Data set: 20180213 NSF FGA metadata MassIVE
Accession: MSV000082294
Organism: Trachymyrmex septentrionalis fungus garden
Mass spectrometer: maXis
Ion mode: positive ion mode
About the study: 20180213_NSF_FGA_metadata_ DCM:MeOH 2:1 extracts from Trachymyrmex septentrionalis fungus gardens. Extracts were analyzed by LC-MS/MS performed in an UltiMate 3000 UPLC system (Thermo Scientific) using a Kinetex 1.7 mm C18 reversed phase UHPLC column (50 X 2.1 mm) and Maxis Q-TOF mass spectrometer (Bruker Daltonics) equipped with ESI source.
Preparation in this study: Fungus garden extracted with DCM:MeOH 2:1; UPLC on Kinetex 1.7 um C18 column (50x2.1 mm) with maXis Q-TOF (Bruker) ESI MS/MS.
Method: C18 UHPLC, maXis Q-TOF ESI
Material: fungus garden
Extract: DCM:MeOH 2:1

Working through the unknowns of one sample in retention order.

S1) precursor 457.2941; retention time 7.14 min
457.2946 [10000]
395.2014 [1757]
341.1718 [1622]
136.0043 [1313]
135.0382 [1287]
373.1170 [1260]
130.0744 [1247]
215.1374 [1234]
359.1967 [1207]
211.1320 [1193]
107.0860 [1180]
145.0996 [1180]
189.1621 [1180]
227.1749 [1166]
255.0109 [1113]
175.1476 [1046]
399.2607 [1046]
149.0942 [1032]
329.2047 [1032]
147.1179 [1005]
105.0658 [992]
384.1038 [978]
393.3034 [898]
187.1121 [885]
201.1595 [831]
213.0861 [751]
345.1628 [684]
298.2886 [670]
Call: Best ion formula, uncertain: C28H41O5+.

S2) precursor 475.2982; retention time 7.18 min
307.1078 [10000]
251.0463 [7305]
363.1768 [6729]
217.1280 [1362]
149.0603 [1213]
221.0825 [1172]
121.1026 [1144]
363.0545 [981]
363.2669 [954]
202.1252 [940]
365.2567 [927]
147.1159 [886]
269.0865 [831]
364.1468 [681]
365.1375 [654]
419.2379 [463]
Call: Best ion formula, uncertain: C28H44O4P+. A better scan would help confirm this.
Peak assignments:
  307.1078 = C16H20O4P+
  251.0463 = C12H12O4P+
  147.1159 = C11H15+
Possible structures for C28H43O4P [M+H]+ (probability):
  CC(C)(C)CC(C)(C)c1ccc(OP(=O)(O)Oc2ccc(C(C)(C)CC(C)(C)C)cc2)cc1 21%
  bis(4-tert-butylphenyl) 2-ethylhexyl phosphate, CCCCC(CC)COP(=O)(Oc1ccc(C(C)(C)C)cc1)Oc1ccc(C(C)(C)C)cc1 12%
  bis(2,4-ditert-butylphenyl) hydrogen phosphate, CC(C)(C)c1ccc(OP(=O)(O)Oc2ccc(C(C)(C)C)cc2C(C)(C)C)c(C(C)(C)C)c1 6%
  bis(4-octylphenyl) hydrogen phosphate, CCCCCCCCc1ccc(OP(=O)(O)Oc2ccc(CCCCCCCC)cc2)cc1 6%
  none of these 55%

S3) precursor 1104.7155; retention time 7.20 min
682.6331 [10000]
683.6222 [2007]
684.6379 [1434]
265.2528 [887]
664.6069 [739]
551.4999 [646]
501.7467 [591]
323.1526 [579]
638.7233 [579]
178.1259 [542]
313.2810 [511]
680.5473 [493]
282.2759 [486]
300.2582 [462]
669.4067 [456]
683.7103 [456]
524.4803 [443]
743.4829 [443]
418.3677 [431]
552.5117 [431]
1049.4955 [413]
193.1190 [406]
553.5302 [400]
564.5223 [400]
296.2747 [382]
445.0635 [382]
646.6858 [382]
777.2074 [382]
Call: Best ion formula, uncertain: C54H107NO19P+.
Peak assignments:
  743.4829 = C36H71O15+
  683.7103 = C48H91O+
  683.6222 = C42H83O6+
  682.6331 = C42H84NO5+
  680.5473 = C40H74NO7+
  669.4067 = C32H61O14+
  418.3677 = C27H48NO2+
  265.2528 = C18H33O+
Possible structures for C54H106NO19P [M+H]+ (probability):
  MIPC-D (C24), CCCCCCCCCCCCCCCCCCCCCC(O)C(O)C(=O)NC(COP(=O)(O)OC1C(O)C(O)C(O)C(O)C1OC1OC(CO)C(O)C(O)C1O)C(O)C(O)CCCCCCCCCCCCCC 29%
  none of these 71%

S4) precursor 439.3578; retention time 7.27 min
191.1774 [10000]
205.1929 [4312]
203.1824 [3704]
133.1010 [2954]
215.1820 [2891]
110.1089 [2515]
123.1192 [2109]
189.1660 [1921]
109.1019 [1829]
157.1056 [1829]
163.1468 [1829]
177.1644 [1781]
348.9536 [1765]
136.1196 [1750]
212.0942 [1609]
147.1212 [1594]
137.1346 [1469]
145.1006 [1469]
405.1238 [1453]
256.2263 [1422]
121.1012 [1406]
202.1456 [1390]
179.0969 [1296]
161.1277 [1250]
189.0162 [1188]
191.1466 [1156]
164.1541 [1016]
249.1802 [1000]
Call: The ion is C30H47O2+. Much of the strong signal is not assigned to this ion.

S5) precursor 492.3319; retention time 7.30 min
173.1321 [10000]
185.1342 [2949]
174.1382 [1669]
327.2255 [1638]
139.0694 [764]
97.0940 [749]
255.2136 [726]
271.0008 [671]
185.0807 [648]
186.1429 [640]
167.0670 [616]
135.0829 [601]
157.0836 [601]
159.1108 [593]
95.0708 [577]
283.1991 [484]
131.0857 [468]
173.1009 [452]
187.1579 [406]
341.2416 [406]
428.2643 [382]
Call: Best ion formula, uncertain: C28H46NO6+. A better scan would help confirm this.
Peak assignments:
  185.0807 = C9H13O4+
  173.1321 = C13H17+
  131.0857 = C10H11+

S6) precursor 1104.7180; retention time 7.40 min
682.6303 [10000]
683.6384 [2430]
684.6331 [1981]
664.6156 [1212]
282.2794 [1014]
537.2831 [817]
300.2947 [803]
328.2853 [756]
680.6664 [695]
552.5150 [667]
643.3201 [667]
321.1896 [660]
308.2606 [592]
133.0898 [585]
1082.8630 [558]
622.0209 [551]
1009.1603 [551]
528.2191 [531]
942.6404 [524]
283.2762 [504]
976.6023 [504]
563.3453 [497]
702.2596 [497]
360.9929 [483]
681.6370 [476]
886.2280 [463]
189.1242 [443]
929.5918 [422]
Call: Likely formula C54H106NO19P ([M+H]+, ion C54H107NO19P+). A better scan would help confirm this.
Peak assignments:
  976.6023 = C46H91NO18P+
  929.5918 = C46H90O16P+
  681.6370 = C43H85O5+
  643.3201 = C28H51O16+
  360.9929 = C12H10O11P+
  328.2853 = C19H38NO3+
  321.1896 = C15H29O7+
  282.2794 = C18H36NO+
Possible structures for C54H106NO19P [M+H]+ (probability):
  MIPC-D (C24), CCCCCCCCCCCCCCCCCCCCCC(O)C(O)C(=O)NC(COP(=O)(O)OC1C(O)C(O)C(O)C(O)C1OC1OC(CO)C(O)C(O)C1O)C(O)C(O)CCCCCCCCCCCCCC 24%
  none of these 76%

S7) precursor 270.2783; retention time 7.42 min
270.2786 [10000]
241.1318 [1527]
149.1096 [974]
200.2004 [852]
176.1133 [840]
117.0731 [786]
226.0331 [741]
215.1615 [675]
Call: Best ion formula, uncertain: C17H36NO+.

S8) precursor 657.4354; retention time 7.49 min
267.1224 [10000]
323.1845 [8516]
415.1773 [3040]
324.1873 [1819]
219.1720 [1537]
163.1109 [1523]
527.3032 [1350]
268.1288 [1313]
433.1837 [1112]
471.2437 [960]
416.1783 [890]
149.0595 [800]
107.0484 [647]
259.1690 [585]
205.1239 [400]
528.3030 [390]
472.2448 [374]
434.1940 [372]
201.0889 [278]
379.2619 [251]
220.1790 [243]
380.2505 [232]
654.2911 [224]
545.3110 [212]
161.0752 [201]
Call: [M+H]+ of C39H60O8; best candidate, uncertain: CC(C)(C)c1cc(CCC(=O)OCC(CO)(CO)COC(=O)CCc2cc(C(C)(C)C)c(O)c(C(C)(C)C)c2)cc(C(C)(C)C)c1O. Class: Benzene and substituted derivatives.
Peak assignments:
  527.3032 = C31H43O7+
  433.1837 = C23H29O8+
  415.1773 = C23H27O7+
  323.1845 = C18H27O5+
  267.1224 = C14H19O5+
  259.1690 = C17H23O2+
  219.1720 = C15H23O+
  163.1109 = C11H15O+
  149.0595 = C9H9O2+
  107.0484 = C7H7O+
Possible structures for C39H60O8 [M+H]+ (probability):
  CC(C)(C)c1cc(CCC(=O)OCC(CO)(CO)COC(=O)CCc2cc(C(C)(C)C)c(O)c(C(C)(C)C)c2)cc(C(C)(C)C)c1O 64%
  CC(C)(C)c1cc(CCC(=O)OCC(C)(COC(=O)CCc2cc(C(C)(C)C)c(O)c(C(C)(C)C)c2)C(O)O)cc(C(C)(C)C)c1O 7%
  none of these 29%

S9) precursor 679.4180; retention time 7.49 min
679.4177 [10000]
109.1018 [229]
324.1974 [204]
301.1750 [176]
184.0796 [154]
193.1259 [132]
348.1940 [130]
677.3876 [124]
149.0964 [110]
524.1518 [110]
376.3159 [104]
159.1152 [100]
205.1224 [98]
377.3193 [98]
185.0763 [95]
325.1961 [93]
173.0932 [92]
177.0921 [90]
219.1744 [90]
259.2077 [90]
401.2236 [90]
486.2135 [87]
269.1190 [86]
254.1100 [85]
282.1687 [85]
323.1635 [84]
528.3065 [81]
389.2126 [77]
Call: [M+Na]+ of C39H60O8; best candidate, uncertain: CC(C)(C)c1cc(CCC(=O)OCC(CO)(CO)COC(=O)CCc2cc(C(C)(C)C)c(O)c(C(C)(C)C)c2)cc(C(C)(C)C)c1O. Class: Benzene and substituted derivatives. Another ion of the same compound would help confirm this.
Peak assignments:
  679.4177 = C39H60NaO8+ (precursor)
  389.2126 = C17H34NaO8+
  301.1750 = C17H26NaO3+
  219.1744 = C15H23O+
  205.1224 = C13H17O2+
  177.0921 = C11H13O2+
  173.0932 = C10H14NaO+
  149.0964 = C10H13O+
  109.1018 = C8H13+

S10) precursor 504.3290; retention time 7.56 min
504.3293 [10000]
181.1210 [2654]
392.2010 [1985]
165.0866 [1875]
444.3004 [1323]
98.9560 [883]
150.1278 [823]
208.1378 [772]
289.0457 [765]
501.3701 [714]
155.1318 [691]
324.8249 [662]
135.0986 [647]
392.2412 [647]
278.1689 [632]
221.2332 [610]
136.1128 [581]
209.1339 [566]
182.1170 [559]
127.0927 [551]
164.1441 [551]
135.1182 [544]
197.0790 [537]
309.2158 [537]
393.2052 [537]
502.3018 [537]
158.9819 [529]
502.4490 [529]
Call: By mass alone: 164.1441 C11H18N+, 150.1278 C10H16N+, 136.1128 C9H14N+.

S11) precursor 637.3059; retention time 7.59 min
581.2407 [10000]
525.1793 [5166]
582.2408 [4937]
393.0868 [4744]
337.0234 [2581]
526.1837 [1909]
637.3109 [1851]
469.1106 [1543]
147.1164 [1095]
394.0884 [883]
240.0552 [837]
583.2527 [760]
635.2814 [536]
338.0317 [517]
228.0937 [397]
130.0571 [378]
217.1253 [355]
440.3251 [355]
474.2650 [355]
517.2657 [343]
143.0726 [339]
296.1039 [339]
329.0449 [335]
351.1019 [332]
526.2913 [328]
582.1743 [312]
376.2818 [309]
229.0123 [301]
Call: Best ion formula, uncertain: C33H51O8P2+.
Peak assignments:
  637.3109 = C33H51O8P2+ (precursor)
  583.2527 = C29H45O8P2+ (C4H6 lost)
  581.2407 = C29H43O8P2+ (C4H8 lost)
  525.1793 = C25H35O8P2+
  393.0868 = C15H23O8P2+
  147.1164 = C11H15+
Possible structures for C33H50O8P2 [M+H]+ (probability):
  CC(C)(C)c1ccc(OP2(=O)OCC3(CO2)COP(=O)(Oc2ccc(C(C)(C)C)cc2C(C)(C)C)OC3)c(C(C)(C)C)c1 47%
  none of these 53%

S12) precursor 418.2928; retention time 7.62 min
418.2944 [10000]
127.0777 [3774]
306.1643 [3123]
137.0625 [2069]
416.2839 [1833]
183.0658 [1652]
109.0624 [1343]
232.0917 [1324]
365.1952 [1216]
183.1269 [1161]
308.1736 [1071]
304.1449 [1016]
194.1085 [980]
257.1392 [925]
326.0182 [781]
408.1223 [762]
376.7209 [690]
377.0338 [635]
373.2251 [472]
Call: Best ion formula, uncertain: C23H41NNaO4+. Another ion of the same compound would help confirm this.

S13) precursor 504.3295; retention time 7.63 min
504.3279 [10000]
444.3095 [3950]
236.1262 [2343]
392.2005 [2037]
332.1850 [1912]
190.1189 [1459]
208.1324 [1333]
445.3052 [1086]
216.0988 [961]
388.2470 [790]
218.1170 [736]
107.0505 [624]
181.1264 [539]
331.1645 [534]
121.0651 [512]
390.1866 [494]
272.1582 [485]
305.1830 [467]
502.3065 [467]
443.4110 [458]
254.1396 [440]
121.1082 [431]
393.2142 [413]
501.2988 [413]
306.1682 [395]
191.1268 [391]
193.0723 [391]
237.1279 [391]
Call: Precursor loses C2H4O2 to 444.3095.

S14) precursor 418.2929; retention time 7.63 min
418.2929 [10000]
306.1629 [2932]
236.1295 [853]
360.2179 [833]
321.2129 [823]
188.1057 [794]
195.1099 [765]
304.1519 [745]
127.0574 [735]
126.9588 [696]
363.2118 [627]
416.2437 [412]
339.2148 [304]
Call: Best ion formula, uncertain: C23H41NNaO4+. Another ion of the same compound would help confirm this.

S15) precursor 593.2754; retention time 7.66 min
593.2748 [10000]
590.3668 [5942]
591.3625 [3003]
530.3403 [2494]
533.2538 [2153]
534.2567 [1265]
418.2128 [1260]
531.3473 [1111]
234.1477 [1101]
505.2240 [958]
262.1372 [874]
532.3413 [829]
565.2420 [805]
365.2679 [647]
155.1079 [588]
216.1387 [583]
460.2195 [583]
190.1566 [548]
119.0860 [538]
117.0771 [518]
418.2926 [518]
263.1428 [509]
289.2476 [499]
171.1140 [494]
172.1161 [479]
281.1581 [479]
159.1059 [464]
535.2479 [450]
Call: Precursor loses C2H4 to 565.2420, C2H4O2 to 533.2538. By mass alone: 119.0860 C9H11+.

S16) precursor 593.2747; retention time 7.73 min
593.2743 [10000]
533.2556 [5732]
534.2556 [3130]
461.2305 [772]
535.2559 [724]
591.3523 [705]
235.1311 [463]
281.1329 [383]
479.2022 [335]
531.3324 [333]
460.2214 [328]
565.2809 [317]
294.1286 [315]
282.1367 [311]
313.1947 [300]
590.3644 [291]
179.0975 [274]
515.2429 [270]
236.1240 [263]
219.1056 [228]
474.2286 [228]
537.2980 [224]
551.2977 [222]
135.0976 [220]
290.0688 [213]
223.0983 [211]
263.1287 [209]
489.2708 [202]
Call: Best ion formula, uncertain: C35H37N4O5+.
Peak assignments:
  593.2743 = C35H37N4O5+ (precursor)
  565.2809 = C34H37N4O4+ (CO lost)
  535.2559 = C34H35N2O4+ (CH2N2O lost)
  533.2556 = C33H33N4O3+ (C2H4O2 lost)
  515.2429 = C33H31N4O2+ (C2H6O3 lost)
  460.2214 = C27H30N3O4+
  313.1947 = C24H25+
  294.1286 = C22H16N+
  281.1329 = C22H17+
  236.1240 = C8H18N3O5+

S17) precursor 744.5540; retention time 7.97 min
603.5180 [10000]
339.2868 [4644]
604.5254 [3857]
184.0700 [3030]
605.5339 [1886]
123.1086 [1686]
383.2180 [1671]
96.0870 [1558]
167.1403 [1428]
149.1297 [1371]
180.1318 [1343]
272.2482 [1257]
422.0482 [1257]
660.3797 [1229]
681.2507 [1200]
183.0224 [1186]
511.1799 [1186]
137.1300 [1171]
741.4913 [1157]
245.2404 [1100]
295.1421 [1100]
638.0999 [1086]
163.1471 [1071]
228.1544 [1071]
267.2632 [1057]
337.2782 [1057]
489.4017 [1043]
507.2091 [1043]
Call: Likely formula C41H75O8P ([M+NH4]+, ion C41H79NO8P+).

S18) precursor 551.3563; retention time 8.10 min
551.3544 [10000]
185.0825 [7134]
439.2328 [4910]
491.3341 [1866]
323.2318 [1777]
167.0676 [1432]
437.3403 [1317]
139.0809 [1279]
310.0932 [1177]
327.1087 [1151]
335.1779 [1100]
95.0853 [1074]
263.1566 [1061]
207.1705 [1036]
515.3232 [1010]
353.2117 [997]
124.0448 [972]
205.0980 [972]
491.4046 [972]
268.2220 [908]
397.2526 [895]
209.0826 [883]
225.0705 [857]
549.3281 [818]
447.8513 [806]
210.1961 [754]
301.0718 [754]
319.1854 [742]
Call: Best ion formula, uncertain: C29H52NaO8+. A better scan would help confirm this.

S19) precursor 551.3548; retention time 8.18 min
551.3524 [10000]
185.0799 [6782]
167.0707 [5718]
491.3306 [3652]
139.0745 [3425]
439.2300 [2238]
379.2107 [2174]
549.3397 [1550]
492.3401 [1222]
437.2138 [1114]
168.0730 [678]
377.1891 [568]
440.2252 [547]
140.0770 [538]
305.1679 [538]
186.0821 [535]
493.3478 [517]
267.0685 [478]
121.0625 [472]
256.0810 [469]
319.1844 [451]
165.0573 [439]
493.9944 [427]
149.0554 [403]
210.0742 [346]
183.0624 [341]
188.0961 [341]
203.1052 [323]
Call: Likely formula C29H52O8 ([M+Na]+, ion C29H52NaO8+).
Peak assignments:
  551.3524 = C29H52NaO8+ (precursor)
  491.3306 = C27H48NaO6+ (C2H4O2 lost)
  439.2300 = C21H36NaO8+
  437.2138 = C21H34NaO8+
  379.2107 = C19H32NaO6+
  185.0799 = C9H13O4+
  183.0624 = C7H12NaO4+
  167.0707 = C9H11O3+
  139.0745 = C8H11O2+
  121.0625 = C6H10NaO+
